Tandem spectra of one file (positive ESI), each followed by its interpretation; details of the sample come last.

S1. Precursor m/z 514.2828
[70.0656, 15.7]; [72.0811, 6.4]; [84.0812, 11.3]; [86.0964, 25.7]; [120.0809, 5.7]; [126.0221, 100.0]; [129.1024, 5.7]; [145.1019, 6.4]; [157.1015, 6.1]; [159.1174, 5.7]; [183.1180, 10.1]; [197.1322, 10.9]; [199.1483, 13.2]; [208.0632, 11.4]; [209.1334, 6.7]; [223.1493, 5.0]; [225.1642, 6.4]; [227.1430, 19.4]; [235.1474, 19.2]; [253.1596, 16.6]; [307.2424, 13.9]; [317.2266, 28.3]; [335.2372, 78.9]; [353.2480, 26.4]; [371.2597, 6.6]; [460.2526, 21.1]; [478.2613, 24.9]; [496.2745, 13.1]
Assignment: [M+H]+ of C26H43NO7S; best candidate, uncertain: 7-oxo-taurodeoxycholate, CC(CCC(=O)NCCS(=O)(=O)O)C1CCC2C3C(=O)CC4CC(O)CCC4(C)C3CC(O)C12C. Likely class: Steroids and steroid derivatives. Estimated probability 0.53. It comes off at 3.8 min.
Chance of each structure for C26H43NO7S [M+H]+: 7-oxo-taurodeoxycholate, CC(CCC(=O)NCCS(=O)(=O)O)C1CCC2C3C(=O)CC4CC(O)CCC4(C)C3CC(O)C12C, p=53%; none of these, p=47%
Peak assignments: 496.2745: C26H42NO6S+ loss of H2O; 478.2613: C26H40NO5S+ loss of 2 H2O; 460.2526: C26H38NO4S+ loss of 3 H2O; 371.2597: C24H35O3+ loss of C2H9NO4S; 353.2480: C24H33O2+ loss of C2H11NO5S; 335.2372: C24H31O+ loss of C2H13NO6S; 317.2266: C24H29+ loss of C2H15NO7S; 307.2424: C23H31+; 253.1596: C18H21O+; 227.1430: C16H19O+; 225.1642: C17H21+; 223.1493: C17H19+; 209.1334: C16H17+; 208.0632: C7H14NO4S+; 199.1483: C15H19+; 197.1322: C15H17+; 183.1180: C14H15+; 159.1174: C12H15+; 157.1015: C12H13+; 145.1019: C11H13+; 126.0221: C2H8NO3S+; 120.0809: C8H10N+; 86.0964: C5H12N+; 84.0812: C5H10N+; 72.0811: C4H10N+; 70.0656: C4H8N+

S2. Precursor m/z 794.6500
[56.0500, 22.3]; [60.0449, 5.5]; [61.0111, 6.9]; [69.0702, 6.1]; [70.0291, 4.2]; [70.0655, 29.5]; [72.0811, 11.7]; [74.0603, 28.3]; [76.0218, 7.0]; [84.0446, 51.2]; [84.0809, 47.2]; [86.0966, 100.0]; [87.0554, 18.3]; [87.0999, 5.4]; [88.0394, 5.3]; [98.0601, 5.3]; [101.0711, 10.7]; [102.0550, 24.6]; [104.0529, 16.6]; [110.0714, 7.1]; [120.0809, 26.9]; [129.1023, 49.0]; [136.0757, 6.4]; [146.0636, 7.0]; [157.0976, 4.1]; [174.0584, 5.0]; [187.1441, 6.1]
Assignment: Low-mass fragments fit 136.0757 C8H10NO+, 129.1023 C6H13N2O+, 120.0809 C8H10N+, 110.0714 C5H8N3+, 102.0550 C4H8NO2+, 101.0711 C4H9N2O+, 98.0601 C5H8NO+, 88.0394 C3H6NO2+, 87.0554 C3H7N2O+, 86.0966 C5H12N+, 84.0809 C5H10N+, 84.0446 C4H6NO+, 74.0603 C3H8NO+, 72.0811 C4H10N+, 70.0655 C4H8N+, 69.0702 C5H9+, 60.0449 C2H6NO+, 56.0500 C3H6N+. Commonly read as 120.0809 (phenylalanine immonium), 86.0966 (leucine or isoleucine immonium), 84.0809 (lysine or pipecolate immonium), though other structures fit. It comes off at 4.1 min.

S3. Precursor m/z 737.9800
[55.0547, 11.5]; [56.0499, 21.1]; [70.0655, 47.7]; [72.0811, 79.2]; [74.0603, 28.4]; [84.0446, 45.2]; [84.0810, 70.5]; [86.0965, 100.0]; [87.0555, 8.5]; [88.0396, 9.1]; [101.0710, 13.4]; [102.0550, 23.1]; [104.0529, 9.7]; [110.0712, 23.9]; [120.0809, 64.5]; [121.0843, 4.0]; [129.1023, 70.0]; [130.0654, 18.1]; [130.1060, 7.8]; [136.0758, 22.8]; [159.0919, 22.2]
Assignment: Low-mass fragments fit 159.0919 C10H11N2+, 136.0758 C8H10NO+, 130.0654 C9H8N+, 129.1023 C6H13N2O+, 120.0809 C8H10N+, 110.0712 C5H8N3+, 102.0550 C4H8NO2+, 101.0710 C4H9N2O+, 88.0396 C3H6NO2+, 87.0555 C3H7N2O+, 86.0965 C5H12N+, 84.0810 C5H10N+, 84.0446 C4H6NO+, 74.0603 C3H8NO+, 72.0811 C4H10N+, 70.0655 C4H8N+, 56.0499 C3H6N+, 55.0547 C4H7+. Commonly read as 159.0919 (tryptophan immonium), 136.0758 (tyrosine immonium), 130.0654 (indole methylene), though other structures fit. It comes off at 4.0 min.

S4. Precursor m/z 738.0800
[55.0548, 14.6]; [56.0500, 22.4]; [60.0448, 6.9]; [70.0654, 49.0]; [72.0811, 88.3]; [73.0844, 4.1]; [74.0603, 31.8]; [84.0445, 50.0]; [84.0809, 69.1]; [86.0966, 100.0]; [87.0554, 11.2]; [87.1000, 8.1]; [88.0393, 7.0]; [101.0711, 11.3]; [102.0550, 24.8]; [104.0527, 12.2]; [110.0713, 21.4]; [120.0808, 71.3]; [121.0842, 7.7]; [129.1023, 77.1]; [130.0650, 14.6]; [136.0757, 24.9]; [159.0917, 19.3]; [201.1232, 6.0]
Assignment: Low-mass fragments fit 159.0917 C10H11N2+, 136.0757 C8H10NO+, 130.0650 C9H8N+, 129.1023 C6H13N2O+, 120.0808 C8H10N+, 110.0713 C5H8N3+, 102.0550 C4H8NO2+, 101.0711 C4H9N2O+, 88.0393 C3H6NO2+, 87.0554 C3H7N2O+, 86.0966 C5H12N+, 84.0809 C5H10N+, 84.0445 C4H6NO+, 74.0603 C3H8NO+, 72.0811 C4H10N+, 70.0654 C4H8N+, 60.0448 C2H6NO+, 56.0500 C3H6N+, 55.0548 C4H7+. Commonly read as 159.0917 (tryptophan immonium), 136.0757 (tyrosine immonium), 120.0808 (phenylalanine immonium), though other structures fit. It comes off at 4.0 min.

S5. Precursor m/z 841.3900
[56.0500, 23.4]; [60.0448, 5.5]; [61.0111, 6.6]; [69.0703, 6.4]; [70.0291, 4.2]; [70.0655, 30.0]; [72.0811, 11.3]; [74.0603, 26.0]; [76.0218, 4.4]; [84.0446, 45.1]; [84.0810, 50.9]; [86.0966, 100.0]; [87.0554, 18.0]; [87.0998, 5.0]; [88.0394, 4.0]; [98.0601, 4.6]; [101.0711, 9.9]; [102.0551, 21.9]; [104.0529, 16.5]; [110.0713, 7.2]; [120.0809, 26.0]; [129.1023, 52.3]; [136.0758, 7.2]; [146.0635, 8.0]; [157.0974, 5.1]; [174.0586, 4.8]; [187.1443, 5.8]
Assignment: Low-mass fragments fit 157.0974 C7H13N2O2+, 136.0758 C8H10NO+, 129.1023 C6H13N2O+, 120.0809 C8H10N+, 110.0713 C5H8N3+, 102.0551 C4H8NO2+, 101.0711 C4H9N2O+, 87.0554 C3H7N2O+, 86.0966 C5H12N+, 84.0810 C5H10N+, 84.0446 C4H6NO+, 74.0603 C3H8NO+, 72.0811 C4H10N+, 70.0655 C4H8N+, 69.0703 C5H9+, 60.0448 C2H6NO+, 56.0500 C3H6N+. Commonly read as 120.0809 (phenylalanine immonium), 86.0966 (leucine or isoleucine immonium), 84.0810 (lysine or pipecolate immonium), though other structures fit. It comes off at 4.1 min.

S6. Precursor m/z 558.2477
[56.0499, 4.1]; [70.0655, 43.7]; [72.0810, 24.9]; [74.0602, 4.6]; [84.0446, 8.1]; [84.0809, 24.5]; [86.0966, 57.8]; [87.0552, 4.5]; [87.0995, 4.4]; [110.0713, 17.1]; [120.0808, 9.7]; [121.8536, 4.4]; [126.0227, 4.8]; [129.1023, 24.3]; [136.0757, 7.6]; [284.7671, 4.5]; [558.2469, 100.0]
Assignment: Low-mass fragments fit 136.0757 C8H10NO+, 129.1023 C6H13N2O+, 120.0808 C8H10N+, 110.0713 C5H8N3+, 87.0552 C3H7N2O+, 86.0966 C5H12N+, 84.0809 C5H10N+, 84.0446 C4H6NO+, 74.0602 C3H8NO+, 72.0810 C4H10N+, 70.0655 C4H8N+, 56.0499 C3H6N+. Commonly read as 120.0808 (phenylalanine immonium), 110.0713 (histidine immonium), 86.0966 (leucine or isoleucine immonium), though other structures fit. It comes off at 3.9 min.

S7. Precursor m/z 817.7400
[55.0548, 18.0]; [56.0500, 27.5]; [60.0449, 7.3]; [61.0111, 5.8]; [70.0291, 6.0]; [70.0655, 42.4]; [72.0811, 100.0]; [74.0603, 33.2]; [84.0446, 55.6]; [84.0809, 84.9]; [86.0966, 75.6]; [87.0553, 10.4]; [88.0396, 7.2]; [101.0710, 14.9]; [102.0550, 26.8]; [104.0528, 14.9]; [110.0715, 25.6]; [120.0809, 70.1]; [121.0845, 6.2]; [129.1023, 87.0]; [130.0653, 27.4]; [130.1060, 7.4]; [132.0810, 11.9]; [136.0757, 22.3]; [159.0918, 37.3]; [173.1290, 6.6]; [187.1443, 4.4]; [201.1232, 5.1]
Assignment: Low-mass fragments fit 173.1290 C8H17N2O2+, 159.0918 C10H11N2+, 136.0757 C8H10NO+, 132.0810 C9H10N+, 130.0653 C9H8N+, 129.1023 C6H13N2O+, 120.0809 C8H10N+, 110.0715 C5H8N3+, 102.0550 C4H8NO2+, 101.0710 C4H9N2O+, 88.0396 C3H6NO2+, 87.0553 C3H7N2O+, 86.0966 C5H12N+, 84.0809 C5H10N+, 84.0446 C4H6NO+, 74.0603 C3H8NO+, 72.0811 C4H10N+, 70.0655 C4H8N+, 70.0291 C3H4NO+, 60.0449 C2H6NO+, 56.0500 C3H6N+, 55.0548 C4H7+. Commonly read as 159.0918 (tryptophan immonium), 136.0757 (tyrosine immonium), 130.0653 (indole methylene), though other structures fit. It comes off at 4.0 min.

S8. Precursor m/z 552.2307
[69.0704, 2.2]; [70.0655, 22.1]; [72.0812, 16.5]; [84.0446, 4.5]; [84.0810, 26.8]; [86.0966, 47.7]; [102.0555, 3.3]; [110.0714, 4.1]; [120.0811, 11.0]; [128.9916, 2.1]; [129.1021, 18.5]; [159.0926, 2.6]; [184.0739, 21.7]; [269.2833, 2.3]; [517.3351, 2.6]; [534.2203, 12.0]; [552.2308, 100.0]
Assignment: Precursor loses H2O to 534.2203. Low-mass fragments fit 159.0926 C10H11N2+, 120.0811 C8H10N+, 110.0714 C5H8N3+, 102.0555 C4H8NO2+, 86.0966 C5H12N+, 84.0810 C5H10N+, 84.0446 C4H6NO+, 72.0812 C4H10N+, 70.0655 C4H8N+. Commonly read as 120.0811 (phenylalanine immonium), 84.0810 (lysine or pipecolate immonium), 70.0655 (proline immonium), though other structures fit. Candidate ion formulas, none certain: C27H35N3NaO8+ (score 0.22, explains 91%); C24H34N5O10+ (score 0.13, explains 89%). It comes off at 3.9 min.

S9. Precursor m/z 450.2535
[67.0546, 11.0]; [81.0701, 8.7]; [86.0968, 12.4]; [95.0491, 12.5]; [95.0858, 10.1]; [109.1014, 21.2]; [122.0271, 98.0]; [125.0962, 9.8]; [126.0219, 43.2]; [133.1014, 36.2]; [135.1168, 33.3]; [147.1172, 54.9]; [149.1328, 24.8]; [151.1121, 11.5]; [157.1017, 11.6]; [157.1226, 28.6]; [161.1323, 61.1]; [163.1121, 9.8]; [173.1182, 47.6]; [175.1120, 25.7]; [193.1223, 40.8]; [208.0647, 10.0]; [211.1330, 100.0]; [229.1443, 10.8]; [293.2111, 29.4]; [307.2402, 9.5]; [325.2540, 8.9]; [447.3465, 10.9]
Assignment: Ion C21H40NO7S+, likely [M+H]+ of C21H39NO7S; structure open. This scan alone may not settle the call. Estimated probability 0.77. It comes off at 3.9 min.
Peak assignments: 293.2111: C18H29O3+ loss of C3H11NO4S; 229.1443: C12H21O4+; 211.1330: C12H19O3+; 208.0647: C7H14NO4S+; 193.1223: C12H17O2+; 175.1120: C12H15O+; 173.1182: C9H17O3+; 163.1121: C11H15O+; 161.1323: C12H17+; 157.1226: C9H17O2+; 157.1017: C12H13+; 151.1121: C10H15O+; 149.1328: C11H17+; 147.1172: C11H15+; 135.1168: C10H15+; 133.1014: C10H13+; 126.0219: C2H8NO3S+; 125.0962: C8H13O+; 122.0271: C3H8NO2S+; 109.1014: C8H13+; 95.0858: C7H11+; 95.0491: C6H7O+; 86.0968: C5H12N+; 81.0701: C6H9+; 67.0546: C5H7+

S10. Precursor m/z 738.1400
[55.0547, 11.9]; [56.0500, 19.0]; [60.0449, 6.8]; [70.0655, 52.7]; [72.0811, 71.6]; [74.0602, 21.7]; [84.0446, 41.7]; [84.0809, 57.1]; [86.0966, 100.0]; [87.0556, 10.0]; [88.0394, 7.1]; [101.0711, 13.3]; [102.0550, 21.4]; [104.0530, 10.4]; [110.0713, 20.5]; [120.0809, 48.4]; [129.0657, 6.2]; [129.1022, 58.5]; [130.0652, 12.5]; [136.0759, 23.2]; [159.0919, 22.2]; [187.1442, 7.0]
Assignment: Low-mass fragments fit 159.0919 C10H11N2+, 136.0759 C8H10NO+, 130.0652 C9H8N+, 129.1022 C6H13N2O+, 129.0657 C5H9N2O2+, 120.0809 C8H10N+, 110.0713 C5H8N3+, 102.0550 C4H8NO2+, 101.0711 C4H9N2O+, 88.0394 C3H6NO2+, 87.0556 C3H7N2O+, 86.0966 C5H12N+, 84.0809 C5H10N+, 84.0446 C4H6NO+, 74.0602 C3H8NO+, 72.0811 C4H10N+, 70.0655 C4H8N+, 60.0449 C2H6NO+, 56.0500 C3H6N+, 55.0547 C4H7+. Commonly read as 159.0919 (tryptophan immonium), 136.0759 (tyrosine immonium), 120.0809 (phenylalanine immonium), though other structures fit. It comes off at 4.1 min.

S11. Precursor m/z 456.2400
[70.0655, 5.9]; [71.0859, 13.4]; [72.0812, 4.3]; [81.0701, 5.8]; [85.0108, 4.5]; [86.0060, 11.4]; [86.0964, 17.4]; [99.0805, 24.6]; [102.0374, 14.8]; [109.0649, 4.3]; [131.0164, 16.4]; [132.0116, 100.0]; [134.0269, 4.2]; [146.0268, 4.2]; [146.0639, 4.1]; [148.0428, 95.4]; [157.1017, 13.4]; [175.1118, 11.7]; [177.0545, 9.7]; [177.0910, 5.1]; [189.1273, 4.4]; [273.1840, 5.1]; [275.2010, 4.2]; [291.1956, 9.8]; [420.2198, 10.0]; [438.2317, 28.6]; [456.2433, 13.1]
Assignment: Ion formula probably C23H38NO6S+. This ion alone may not settle the call. Estimated probability 0.79. It comes off at 3.8 min.
Peak assignments: 456.2433: precursor; 438.2317: C23H36NO5S+ loss of H2O; 420.2198: C23H34NO4S+ loss of 2 H2O; 291.1956: C18H27O3+ loss of C5H11NO3S; 275.2010: C18H27O2+ loss of C5H11NO4S; 189.1273: C13H17O+; 177.0910: C11H13O2+; 177.0545: C10H9O3+; 175.1118: C12H15O+; 157.1017: C12H13+; 148.0428: C5H10NO2S+; 146.0639: C6H12NOS+; 146.0268: C5H8NO2S+; 134.0269: C4H8NO2S+; 132.0116: C4H6NO2S+; 131.0164: C5H7O2S+; 109.0649: C7H9O+; 102.0374: C4H8NS+; 99.0805: C6H11O+; 86.0964: C5H12N+; 86.0060: C3H4NS+; 85.0108: C4H5S+; 81.0701: C6H9+; 72.0812: C4H10N+; 71.0859: C5H11+; 70.0655: C4H8N+

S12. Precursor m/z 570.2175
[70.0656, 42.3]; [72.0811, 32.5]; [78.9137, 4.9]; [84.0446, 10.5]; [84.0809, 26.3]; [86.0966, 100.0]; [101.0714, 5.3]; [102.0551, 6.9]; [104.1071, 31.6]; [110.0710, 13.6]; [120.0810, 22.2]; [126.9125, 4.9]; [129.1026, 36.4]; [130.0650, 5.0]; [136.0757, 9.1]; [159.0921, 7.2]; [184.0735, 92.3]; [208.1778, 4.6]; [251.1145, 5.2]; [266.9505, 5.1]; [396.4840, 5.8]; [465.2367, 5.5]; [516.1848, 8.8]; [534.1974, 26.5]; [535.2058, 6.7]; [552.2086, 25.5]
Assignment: Precursor loses H2O to 552.2086, 2 H2O to 534.1974. Low-mass fragments fit 159.0921 C10H11N2+, 136.0757 C8H10NO+, 130.0650 C9H8N+, 129.1026 C6H13N2O+, 120.0810 C8H10N+, 110.0710 C5H8N3+, 104.1071 C5H14NO+, 102.0551 C4H8NO2+, 101.0714 C4H9N2O+, 86.0966 C5H12N+, 84.0809 C5H10N+, 84.0446 C4H6NO+, 72.0811 C4H10N+, 70.0656 C4H8N+. Commonly read as 120.0810 (phenylalanine immonium), 104.1071 (choline), 84.0809 (lysine or pipecolate immonium), though other structures fit. Candidate ion formulas, none certain: C25H33N5NaO9+ (score 0.18, explains 97%). It comes off at 3.8 min.

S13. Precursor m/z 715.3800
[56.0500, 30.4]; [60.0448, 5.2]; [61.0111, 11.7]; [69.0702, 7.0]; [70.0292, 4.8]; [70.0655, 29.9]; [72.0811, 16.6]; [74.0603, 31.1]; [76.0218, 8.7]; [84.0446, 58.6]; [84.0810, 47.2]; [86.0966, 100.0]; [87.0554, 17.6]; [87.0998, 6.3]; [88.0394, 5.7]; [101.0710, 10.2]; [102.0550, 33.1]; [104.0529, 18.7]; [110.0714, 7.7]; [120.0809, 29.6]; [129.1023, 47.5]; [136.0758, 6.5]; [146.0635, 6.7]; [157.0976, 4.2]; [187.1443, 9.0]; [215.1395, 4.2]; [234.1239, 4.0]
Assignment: Low-mass fragments fit 136.0758 C8H10NO+, 129.1023 C6H13N2O+, 120.0809 C8H10N+, 110.0714 C5H8N3+, 102.0550 C4H8NO2+, 101.0710 C4H9N2O+, 88.0394 C3H6NO2+, 87.0554 C3H7N2O+, 86.0966 C5H12N+, 84.0810 C5H10N+, 84.0446 C4H6NO+, 74.0603 C3H8NO+, 72.0811 C4H10N+, 70.0655 C4H8N+, 69.0702 C5H9+, 60.0448 C2H6NO+, 56.0500 C3H6N+. Commonly read as 120.0809 (phenylalanine immonium), 86.0966 (leucine or isoleucine immonium), 84.0810 (lysine or pipecolate immonium), though other structures fit. It comes off at 4.1 min.

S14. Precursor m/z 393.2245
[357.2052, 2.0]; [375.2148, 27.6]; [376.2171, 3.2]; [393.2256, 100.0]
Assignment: [M+Na]+ of C20H34O6; best candidate, uncertain: 6-keto-PGF1a, CCCCCC(O)C=CC1C(O)CC(O)C1CC(=O)CCCCC(=O)O. Likely class: Fatty Acyls. Estimated probability 0.65. It comes off at 3.9 min.
Chance of each structure for C20H34O6 [M+Na]+: 6-keto-PGF1a, CCCCCC(O)C=CC1C(O)CC(O)C1CC(=O)CCCCC(=O)O, p=65%; TXB2, CCCCCC(O)C=CC1OC(O)CC(O)C1CC=CCCCC(=O)O, p=12%; 19R-Hydroxy-PGE1, CC(O)CCCC(O)C=CC1C(O)CC(=O)C1CCCCCCC(=O)O, p=6%; none of these, p=17%
Peak assignments: 393.2256: precursor; 375.2148: C20H32NaO5+ loss of H2O

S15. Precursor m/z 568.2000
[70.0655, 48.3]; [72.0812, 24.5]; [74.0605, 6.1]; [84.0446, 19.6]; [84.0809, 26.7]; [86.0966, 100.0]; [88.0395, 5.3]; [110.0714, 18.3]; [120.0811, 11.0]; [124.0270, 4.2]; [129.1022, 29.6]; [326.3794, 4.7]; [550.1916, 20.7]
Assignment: Precursor loses H2O to 550.1916. Low-mass fragments fit 129.1022 C6H13N2O+, 120.0811 C8H10N+, 110.0714 C5H8N3+, 88.0395 C3H6NO2+, 86.0966 C5H12N+, 84.0809 C5H10N+, 84.0446 C4H6NO+, 74.0605 C3H8NO+, 72.0812 C4H10N+, 70.0655 C4H8N+. Commonly read as 110.0714 (histidine immonium), 86.0966 (leucine or isoleucine immonium), 84.0809 (lysine or pipecolate immonium), though other structures fit. Candidate ion formulas, none certain: C33H31ClN3O4+ (score 0.10, explains 96%). It comes off at 3.9 min.

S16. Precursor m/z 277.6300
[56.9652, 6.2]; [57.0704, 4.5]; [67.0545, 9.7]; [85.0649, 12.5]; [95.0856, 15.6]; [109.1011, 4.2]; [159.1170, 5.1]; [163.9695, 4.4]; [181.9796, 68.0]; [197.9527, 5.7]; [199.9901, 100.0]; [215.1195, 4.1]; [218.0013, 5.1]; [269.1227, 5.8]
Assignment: Low-mass fragments fit 67.0545 C5H7+. It comes off at 3.9 min.

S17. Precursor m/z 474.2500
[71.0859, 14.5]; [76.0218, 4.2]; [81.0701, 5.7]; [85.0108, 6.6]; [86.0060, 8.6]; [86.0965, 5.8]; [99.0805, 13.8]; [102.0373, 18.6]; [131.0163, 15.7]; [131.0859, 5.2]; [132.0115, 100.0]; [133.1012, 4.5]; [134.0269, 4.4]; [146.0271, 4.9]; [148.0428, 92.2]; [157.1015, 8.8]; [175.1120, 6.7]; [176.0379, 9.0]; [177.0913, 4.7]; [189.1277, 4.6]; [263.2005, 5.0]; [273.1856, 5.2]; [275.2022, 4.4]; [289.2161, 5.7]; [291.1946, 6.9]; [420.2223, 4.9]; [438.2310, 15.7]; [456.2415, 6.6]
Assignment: Ion C23H40NO7S+, likely [M+H]+ of C23H39NO7S; structure open. Likely class: Carboxylic acids and derivatives. Estimated probability 0.86. It comes off at 3.8 min.
Peak assignments: 456.2415: C23H38NO6S+ loss of H2O; 438.2310: C23H36NO5S+ loss of 2 H2O; 420.2223: C23H34NO4S+ loss of 3 H2O; 289.2161: C19H29O2+ loss of C4H11NO5S; 273.1856: C18H25O2+; 263.2005: C17H27O2+; 189.1277: C13H17O+; 177.0913: C11H13O2+; 176.0379: C6H10NO3S+; 175.1120: C12H15O+; 157.1015: C12H13+; 148.0428: C5H10NO2S+; 146.0271: C5H8NO2S+; 134.0269: C4H8NO2S+; 133.1012: C10H13+; 132.0115: C4H6NO2S+; 131.0859: C10H11+; 131.0163: C5H7O2S+; 102.0373: C4H8NS+; 99.0805: C6H11O+; 86.0965: C5H12N+; 86.0060: C3H4NS+; 85.0108: C4H5S+; 81.0701: C6H9+; 76.0218: C2H6NS+; 71.0859: C5H11+

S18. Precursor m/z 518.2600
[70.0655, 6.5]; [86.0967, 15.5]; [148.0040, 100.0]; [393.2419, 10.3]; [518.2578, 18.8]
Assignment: Low-mass fragments fit 86.0967 C5H12N+, 70.0655 C4H8N+. Commonly read as 86.0967 (leucine or isoleucine immonium), though other structures fit. It comes off at 3.9 min.

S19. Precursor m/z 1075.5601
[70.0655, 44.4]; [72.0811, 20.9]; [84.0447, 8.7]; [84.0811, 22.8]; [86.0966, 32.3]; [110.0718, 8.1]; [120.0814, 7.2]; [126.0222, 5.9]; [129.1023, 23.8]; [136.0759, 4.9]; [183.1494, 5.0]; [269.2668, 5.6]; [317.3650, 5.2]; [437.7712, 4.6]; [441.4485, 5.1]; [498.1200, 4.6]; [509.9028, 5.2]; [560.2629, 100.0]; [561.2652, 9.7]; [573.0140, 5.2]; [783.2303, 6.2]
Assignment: Low-mass fragments fit 129.1023 C6H13N2O+, 120.0814 C8H10N+, 110.0718 C5H8N3+, 86.0966 C5H12N+, 84.0811 C5H10N+, 84.0447 C4H6NO+, 72.0811 C4H10N+, 70.0655 C4H8N+. Commonly read as 86.0966 (leucine or isoleucine immonium), 84.0811 (lysine or pipecolate immonium), 70.0655 (proline immonium), though other structures fit. It comes off at 3.8 min.

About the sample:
Source: Mus musculus
Mass spectrometer: Q Exactive
Study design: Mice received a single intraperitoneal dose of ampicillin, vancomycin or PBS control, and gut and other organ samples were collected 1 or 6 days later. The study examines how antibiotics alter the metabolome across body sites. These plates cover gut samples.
Material: duodenum
Method: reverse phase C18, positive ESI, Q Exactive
Extract: methanol-water (1:1)
Data set: ABX 3D Mouse Plates 1-16
Repository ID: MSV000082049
